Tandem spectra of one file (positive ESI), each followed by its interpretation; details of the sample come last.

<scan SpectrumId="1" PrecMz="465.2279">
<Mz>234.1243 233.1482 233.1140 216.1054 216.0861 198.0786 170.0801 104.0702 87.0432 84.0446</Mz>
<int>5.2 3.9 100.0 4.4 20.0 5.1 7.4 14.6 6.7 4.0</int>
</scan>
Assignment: Best ion formula, uncertain: C18H33N4O10+. Another ion of the same compound would help confirm this. RT = 1.5 min.
Peaks:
234.1243: C12H16N3O2+
233.1140: C9H17N2O5+
216.0861: C9H14NO5+
104.0702: C4H10NO2+
87.0432: C4H7O2+

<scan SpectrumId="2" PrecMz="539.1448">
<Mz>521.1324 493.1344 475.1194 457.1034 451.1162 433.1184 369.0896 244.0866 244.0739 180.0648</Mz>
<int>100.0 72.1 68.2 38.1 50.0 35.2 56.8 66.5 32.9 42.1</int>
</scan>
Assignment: Precursor loses H2O to 521.1324, CH2O2 to 493.1344. RT = 5.4 min

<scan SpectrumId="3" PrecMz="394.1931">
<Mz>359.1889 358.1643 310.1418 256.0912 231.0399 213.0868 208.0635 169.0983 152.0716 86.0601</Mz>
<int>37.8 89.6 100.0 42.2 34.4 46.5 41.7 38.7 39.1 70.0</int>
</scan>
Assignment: Low-mass fragments fit 86.0601 C4H8NO+. RT = 1.3 min

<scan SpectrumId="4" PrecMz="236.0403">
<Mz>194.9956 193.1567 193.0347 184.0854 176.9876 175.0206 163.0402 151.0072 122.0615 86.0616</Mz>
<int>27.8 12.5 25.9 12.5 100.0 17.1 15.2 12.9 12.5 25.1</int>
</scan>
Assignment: Precursor loses HNCO to 193.0347. Formula candidates: C11H10NO3S+ (45% of fragment height). RT = 4.5 min

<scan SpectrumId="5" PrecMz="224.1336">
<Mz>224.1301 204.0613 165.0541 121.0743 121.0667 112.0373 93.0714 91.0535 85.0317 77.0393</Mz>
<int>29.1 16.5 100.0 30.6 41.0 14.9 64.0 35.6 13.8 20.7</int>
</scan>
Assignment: Unknown. RT = 2.0 min

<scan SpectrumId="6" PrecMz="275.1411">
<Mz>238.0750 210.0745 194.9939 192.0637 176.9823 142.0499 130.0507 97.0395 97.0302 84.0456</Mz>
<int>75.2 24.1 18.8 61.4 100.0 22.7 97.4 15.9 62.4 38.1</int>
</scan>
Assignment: Low-mass fragments fit 97.0302 C5H5O2+, 84.0456 C4H6NO+. RT = 1.9 min

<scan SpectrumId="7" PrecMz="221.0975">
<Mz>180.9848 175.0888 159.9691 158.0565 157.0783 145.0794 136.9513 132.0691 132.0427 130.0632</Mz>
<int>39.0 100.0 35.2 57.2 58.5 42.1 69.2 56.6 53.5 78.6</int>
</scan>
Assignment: Precursor loses CH2O2 to 175.0888, CH2O2 + H2O to 157.0783. RT = 3.3 min

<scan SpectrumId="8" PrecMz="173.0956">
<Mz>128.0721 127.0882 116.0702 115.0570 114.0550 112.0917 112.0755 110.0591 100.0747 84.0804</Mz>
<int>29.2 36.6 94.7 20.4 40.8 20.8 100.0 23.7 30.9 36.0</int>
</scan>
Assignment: Ion C7H13N2O3+, likely [M+H]+ of C7H12N2O3; structure open. A better scan would help confirm this. RT = 0.9 min.
Peaks:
128.0721: C6H10NO2+ (CH3NO lost)
127.0882: C6H11N2O+ (CH2O2 lost)
116.0702: C5H10NO2+ (C2H3NO lost)
114.0550: C5H8NO2+ (C2H5NO lost)
112.0755: C6H10NO+ (CH3NO2 lost)
110.0591: C6H8NO+ (CH5NO2 lost)
100.0747: C5H10NO+ (C2H3NO2 lost)
84.0804: C5H10N+ (C2H3NO3 lost)

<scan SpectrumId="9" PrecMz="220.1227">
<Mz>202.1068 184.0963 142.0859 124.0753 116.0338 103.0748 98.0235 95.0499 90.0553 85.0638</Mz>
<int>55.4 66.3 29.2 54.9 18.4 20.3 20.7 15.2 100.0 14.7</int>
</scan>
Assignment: Tentatively pantothenic acid, CC(C)(CO)C(O)C(=O)NCCC(=O)O or a related isomer (C9H17NO5, [M+H]+). RT = 5.6 min.
Candidates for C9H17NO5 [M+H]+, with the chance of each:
pantothenic acid, CC(C)(CO)C(O)C(=O)NCCC(=O)O: 26%
none of these: 74%
Peaks:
202.1068: C9H16NO4+ (H2O lost)
184.0963: C9H14NO3+ (2 H2O lost)
142.0859: C7H12NO2+ (C2H6O3 lost)
124.0753: C7H10NO+ (C2H8O4 lost)
116.0338: C4H6NO3+ (C5H12O2 lost)
103.0748: C5H11O2+ (C4H7NO3 lost)
98.0235: C4H4NO2+ (C5H14O3 lost)
95.0499: C6H7O+ (C3H11NO4 lost)
90.0553: C3H8NO2+ (C6H10O3 lost)
85.0638: C5H9O+ (C4H9NO4 lost)

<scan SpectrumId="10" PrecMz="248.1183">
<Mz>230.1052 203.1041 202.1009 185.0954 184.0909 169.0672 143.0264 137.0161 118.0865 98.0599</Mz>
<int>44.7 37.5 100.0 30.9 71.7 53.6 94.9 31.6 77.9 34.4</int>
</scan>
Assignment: Precursor loses H2O to 230.1052. Low-mass fragments fit 118.0865 C5H12NO2+. RT = 0.8 min

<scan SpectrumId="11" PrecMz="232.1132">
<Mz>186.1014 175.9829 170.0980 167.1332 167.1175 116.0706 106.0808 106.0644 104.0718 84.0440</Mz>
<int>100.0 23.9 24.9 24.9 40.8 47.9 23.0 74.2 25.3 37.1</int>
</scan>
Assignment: Low-mass fragments fit 116.0706 C5H10NO2+, 104.0718 C4H10NO2+. RT = 1.8 min

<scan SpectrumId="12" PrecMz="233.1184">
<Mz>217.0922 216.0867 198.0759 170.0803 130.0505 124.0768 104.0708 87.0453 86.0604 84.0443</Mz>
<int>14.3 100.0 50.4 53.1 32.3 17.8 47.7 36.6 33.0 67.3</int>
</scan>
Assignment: Low-mass fragments fit 87.0453 C4H7O2+, 86.0604 C4H8NO+. RT = 1.5 min

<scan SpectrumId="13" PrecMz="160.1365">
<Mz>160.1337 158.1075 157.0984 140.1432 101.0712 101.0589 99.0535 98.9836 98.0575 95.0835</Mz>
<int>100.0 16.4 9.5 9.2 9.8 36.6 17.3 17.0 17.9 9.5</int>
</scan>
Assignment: Best ion formula, uncertain: C8H18NO2+. A better scan would help confirm this. RT = 1.2 min

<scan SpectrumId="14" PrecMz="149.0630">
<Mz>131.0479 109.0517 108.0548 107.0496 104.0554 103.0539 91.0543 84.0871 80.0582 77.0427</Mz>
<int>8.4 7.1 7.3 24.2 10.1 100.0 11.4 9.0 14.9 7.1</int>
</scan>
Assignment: Best ion formula, uncertain: C6H13O2S+. A better scan would help confirm this. RT = 4.9 min

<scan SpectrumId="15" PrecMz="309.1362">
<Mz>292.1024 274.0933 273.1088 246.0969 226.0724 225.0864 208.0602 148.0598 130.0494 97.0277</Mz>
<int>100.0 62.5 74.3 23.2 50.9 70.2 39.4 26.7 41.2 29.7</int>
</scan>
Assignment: No annotation. RT = 0.8 min

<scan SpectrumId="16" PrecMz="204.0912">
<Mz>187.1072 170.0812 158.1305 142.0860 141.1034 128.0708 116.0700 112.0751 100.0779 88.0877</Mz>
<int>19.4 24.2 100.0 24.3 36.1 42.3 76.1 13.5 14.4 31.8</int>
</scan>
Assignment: Low-mass fragments fit 88.0877 C3H10N3+. RT = 0.9 min

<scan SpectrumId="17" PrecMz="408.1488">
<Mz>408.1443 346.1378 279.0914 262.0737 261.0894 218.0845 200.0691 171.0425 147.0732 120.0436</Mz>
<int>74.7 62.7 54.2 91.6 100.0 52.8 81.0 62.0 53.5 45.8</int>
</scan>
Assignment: Formula candidates: C20H26NO6S+ (92% of fragment height). RT = 5.7 min

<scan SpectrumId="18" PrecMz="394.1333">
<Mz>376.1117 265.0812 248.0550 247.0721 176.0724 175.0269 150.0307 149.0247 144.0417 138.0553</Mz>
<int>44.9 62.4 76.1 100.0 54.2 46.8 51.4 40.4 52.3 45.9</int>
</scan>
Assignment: Unknown. RT = 4.4 min

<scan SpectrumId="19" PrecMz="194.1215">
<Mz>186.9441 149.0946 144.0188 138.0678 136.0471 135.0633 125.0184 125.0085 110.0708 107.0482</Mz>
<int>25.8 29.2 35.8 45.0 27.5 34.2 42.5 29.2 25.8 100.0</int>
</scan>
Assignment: Best ion formula, uncertain: C11H16NO2+. A better scan would help confirm this. RT = 0.5 min

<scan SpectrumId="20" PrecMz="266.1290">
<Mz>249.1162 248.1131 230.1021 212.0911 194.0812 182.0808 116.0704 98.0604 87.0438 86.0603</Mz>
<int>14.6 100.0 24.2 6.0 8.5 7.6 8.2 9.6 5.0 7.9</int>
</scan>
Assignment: Ion C10H20NO7+, likely [M+H]+ of C10H19NO7; structure open. RT = 0.8 min.
Peaks:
248.1131: C10H18NO6+ (H2O lost)
230.1021: C10H16NO5+ (2 H2O lost)
212.0911: C10H14NO4+ (3 H2O lost)
194.0812: C10H12NO3+ (H8O4 lost)
182.0808: C9H12NO3+ (CH8O4 lost)
116.0704: C5H10NO2+ (C5H10O5 lost)
98.0604: C5H8NO+ (C5H12O6 lost)
87.0438: C4H7O2+ (C6H13NO5 lost)
86.0603: C4H8NO+ (C6H12O6 lost)

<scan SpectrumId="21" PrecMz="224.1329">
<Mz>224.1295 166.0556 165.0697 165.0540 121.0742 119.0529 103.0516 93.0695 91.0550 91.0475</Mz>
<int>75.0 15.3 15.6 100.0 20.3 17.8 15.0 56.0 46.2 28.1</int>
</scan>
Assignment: Best ion formula, uncertain: C12H18NO3+. A better scan would help confirm this. RT = 1.7 min.
Peaks:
224.1295: C12H18NO3+ precursor
165.0540: C9H9O3+ (C3H9N lost)
93.0695: C7H9+ (C5H9NO3 lost)
91.0550: C7H7+ (C5H11NO3 lost)

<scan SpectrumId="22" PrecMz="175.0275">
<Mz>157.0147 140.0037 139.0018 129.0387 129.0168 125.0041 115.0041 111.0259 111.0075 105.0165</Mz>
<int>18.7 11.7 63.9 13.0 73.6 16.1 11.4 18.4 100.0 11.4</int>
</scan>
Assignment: Precursor loses H2O to 157.0147, C2H4O2 to 115.0041. RT = 1.6 min

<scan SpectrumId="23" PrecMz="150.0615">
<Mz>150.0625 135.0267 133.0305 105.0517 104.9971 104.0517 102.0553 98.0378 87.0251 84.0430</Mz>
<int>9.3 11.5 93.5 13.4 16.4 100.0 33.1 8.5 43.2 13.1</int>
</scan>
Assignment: Likely Methionine, CSCCC(N)C(=O)O (C5H11NO2S, [M+H]+). Class: Carboxylic acids and derivatives. RT = 1.3 min.
Candidates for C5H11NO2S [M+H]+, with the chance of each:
Methionine, CSCCC(N)C(=O)O: 88%
none of these: 12%
Peaks:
133.0305: C5H9O2S+ (NH3 lost)
104.0517: C4H10NS+ (CH2O2 lost)
102.0553: C4H8NO2+ (CH4S lost)
87.0251: C4H7S+ (CH5NO2 lost)
84.0430: C4H6NO+ (CH6OS lost)

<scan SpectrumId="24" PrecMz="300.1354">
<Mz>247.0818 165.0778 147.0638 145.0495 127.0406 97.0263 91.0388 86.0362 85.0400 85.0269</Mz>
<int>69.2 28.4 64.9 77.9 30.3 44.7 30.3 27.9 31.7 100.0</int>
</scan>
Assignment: Low-mass fragments fit 91.0388 C3H7O3+, 85.0400 C3H5N2O+. RT = 2.0 min

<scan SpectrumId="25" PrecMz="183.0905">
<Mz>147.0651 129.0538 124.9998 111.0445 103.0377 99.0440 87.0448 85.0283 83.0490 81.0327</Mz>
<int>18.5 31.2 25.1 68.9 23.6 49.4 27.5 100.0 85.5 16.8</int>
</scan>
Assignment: Formula candidates: C7H11N4O2+ (73% of fragment height); C5H16N2O3P+ (69% of fragment height). The first would be C7H10N4O2 as [M+H]+. Under C7H11N4O2+: assigned ions: 147.0651 C7H7N4+, 99.0440 C5H7O2+, 87.0448 C4H7O2+, 85.0283 C4H5O2+, 83.0490 C5H7O+, 81.0327 C5H5O+. RT = 0.7 min

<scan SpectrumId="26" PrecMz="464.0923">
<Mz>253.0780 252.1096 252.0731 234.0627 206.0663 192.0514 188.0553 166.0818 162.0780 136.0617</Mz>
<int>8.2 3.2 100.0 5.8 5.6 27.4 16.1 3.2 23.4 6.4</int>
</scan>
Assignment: Not annotated. RT = 5.0 min

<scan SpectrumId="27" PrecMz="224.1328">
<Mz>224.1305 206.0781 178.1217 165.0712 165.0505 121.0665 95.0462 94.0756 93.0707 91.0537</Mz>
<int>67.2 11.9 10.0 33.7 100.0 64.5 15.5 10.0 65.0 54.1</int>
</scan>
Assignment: Ion formula C12H18NO3+; adduct and structure open. A better scan would help confirm this. RT = 0.3 min.
Peaks:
224.1305: C12H18NO3+ precursor
178.1217: C11H16NO+ (CH2O2 lost)
121.0665: C8H9O+ (C4H9NO2 lost)
93.0707: C7H9+ (C5H9NO3 lost)
91.0537: C7H7+ (C5H11NO3 lost)

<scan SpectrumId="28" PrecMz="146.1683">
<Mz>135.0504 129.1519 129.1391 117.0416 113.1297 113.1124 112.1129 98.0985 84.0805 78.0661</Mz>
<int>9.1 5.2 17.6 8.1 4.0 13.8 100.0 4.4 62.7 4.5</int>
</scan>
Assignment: Ion C7H20N3+, likely [M+H]+ of C7H19N3; structure open. Some main peaks are unassigned, so the spectrum may be mixed. RT = 0.5 min

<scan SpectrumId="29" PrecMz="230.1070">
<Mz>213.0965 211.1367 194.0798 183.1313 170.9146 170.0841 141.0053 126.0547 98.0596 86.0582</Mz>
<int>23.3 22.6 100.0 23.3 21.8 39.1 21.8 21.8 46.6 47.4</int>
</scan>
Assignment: Precursor loses C2H4O2 to 170.0841. RT = 3.0 min

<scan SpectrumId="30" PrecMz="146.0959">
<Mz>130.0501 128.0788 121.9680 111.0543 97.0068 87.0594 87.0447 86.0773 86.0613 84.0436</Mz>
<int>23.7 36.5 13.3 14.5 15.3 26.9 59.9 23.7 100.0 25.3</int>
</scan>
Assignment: Low-mass fragments fit 87.0447 C4H7O2+. RT = 1.3 min
